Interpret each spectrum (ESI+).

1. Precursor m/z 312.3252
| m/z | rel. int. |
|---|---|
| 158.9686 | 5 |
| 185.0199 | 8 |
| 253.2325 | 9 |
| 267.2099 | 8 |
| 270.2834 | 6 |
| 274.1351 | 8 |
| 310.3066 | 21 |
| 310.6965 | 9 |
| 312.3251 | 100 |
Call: Ion formula probably C20H42NO+. A better scan would help confirm this. It comes off at 9.5 min.

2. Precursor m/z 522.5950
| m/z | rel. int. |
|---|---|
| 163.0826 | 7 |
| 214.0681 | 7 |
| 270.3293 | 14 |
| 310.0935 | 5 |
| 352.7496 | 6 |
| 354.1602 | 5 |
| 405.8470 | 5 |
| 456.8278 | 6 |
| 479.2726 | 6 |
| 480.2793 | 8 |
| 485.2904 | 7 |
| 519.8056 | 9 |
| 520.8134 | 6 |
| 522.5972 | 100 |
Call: Ion formula probably C36H76N+. A better scan would help confirm this. It comes off at 9.3 min.

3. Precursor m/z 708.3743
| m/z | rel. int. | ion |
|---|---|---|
| 501.2262 | 12 |  |
| 502.2322 | 6 |  |
| 590.3474 | 7 |  |
| 600.3297 | 26 |  |
| 601.3352 | 16 |  |
| 611.1668 | 13 |  |
| 612.1702 | 6 |  |
| 616.3234 | 7 |  |
| 617.3321 | 9 |  |
| 618.3404 | 7 | C38H44N5O3+ loss of C3H6O3 |
| 690.3654 | 100 | C41H48N5O5+ loss of H2O |
| 691.3694 | 37 |  |
| 692.3669 | 14 |  |
| 708.3758 | 40 | C41H50N5O6+ precursor |
Call: Ion formula probably C41H50N5O6+. It comes off at 9.4 min.

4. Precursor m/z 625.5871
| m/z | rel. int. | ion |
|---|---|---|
| 164.9200 | 12 |  |
| 307.3136 | 10 | C20H39N2+ |
| 308.2946 | 100 | C20H38NO+ |
| 309.3007 | 23 |  |
| 310.3010 | 9 |  |
| 325.3228 | 22 | C20H41N2O+ |
| 326.3188 | 8 |  |
| 589.5650 | 33 | C38H73N2O2+ loss of 2 H2O |
| 590.5725 | 22 |  |
| 591.5756 | 7 |  |
| 607.5744 | 49 | C38H75N2O3+ loss of H2O |
| 608.5764 | 30 |  |
| 623.3719 | 11 |  |
| 625.5864 | 36 | C38H77N2O4+ precursor |
Call: Ion formula probably C38H77N2O4+. It comes off at 9.5 min.
Ranked candidates for C38H76N2O4 [M+H]+: CCCCCCC(O)CCCCCCCCCCC(=O)NCCNC(=O)CCCCCCCCCCC(O)CCCCCC (9%) | CCCCCCCCCCCCCCCCC(O)C(=O)NCCNC(=O)C(O)CCCCCCCCCCCCCCCC (8%) | O=C(CCCCCCCCCCCCCCCCCO)NCCNC(=O)CCCCCCCCCCCCCCCCCO (3%) | none of these (80%)

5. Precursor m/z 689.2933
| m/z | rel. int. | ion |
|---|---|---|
| 158.9628 | 12 |  |
| 565.2820 | 25 |  |
| 566.2849 | 14 |  |
| 574.2556 | 15 |  |
| 583.2220 | 11 |  |
| 584.2361 | 21 |  |
| 587.2592 | 44 |  |
| 588.2656 | 27 |  |
| 589.2798 | 17 |  |
| 600.2318 | 12 |  |
| 603.2676 | 10 |  |
| 643.2438 | 14 | C37H36N2NaO7+ loss of CH6N2 |
| 687.2728 | 14 |  |
| 689.2908 | 100 | C38H42N4NaO7+ precursor |
Call: Likely formula C38H42N4O7 ([M+Na]+, ion C38H42N4NaO7+). Another ion of the same compound would help confirm this. It comes off at 9.8 min.

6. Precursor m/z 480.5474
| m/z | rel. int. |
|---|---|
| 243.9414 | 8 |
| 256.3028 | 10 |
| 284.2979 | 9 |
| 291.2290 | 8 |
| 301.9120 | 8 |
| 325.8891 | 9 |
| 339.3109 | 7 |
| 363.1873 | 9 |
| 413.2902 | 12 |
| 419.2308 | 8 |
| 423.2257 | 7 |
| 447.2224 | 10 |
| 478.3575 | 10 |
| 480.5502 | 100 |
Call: Ion formula probably C33H70N+. A better scan would help confirm this. It comes off at 10.2 min.

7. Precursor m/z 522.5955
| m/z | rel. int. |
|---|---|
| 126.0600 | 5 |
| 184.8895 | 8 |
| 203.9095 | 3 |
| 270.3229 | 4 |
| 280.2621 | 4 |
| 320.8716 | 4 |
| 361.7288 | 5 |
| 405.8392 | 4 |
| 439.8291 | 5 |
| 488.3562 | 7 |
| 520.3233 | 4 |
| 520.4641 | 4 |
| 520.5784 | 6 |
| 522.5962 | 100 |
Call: Ion formula probably C36H76N+. A better scan would help confirm this. It comes off at 9.8 min.

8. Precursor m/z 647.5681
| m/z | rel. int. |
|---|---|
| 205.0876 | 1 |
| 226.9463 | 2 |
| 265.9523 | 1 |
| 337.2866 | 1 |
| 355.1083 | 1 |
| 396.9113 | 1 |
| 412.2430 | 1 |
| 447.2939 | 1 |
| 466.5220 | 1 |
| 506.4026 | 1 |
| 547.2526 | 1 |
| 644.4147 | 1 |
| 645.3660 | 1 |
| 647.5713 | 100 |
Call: Ion formula probably C38H76N2NaO4+. Another ion of the same compound would help confirm this. It comes off at 9.5 min.

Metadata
Organism: Cyanobacteria
MS platform: maXis
Study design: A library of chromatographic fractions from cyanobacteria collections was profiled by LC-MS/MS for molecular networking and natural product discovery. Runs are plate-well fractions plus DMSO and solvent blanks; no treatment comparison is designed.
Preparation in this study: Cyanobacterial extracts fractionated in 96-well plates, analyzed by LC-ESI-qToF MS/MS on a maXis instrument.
Sample metadata: method: LC-ESI-qToF MS/MS, maXis
Project: Cyanobacteria
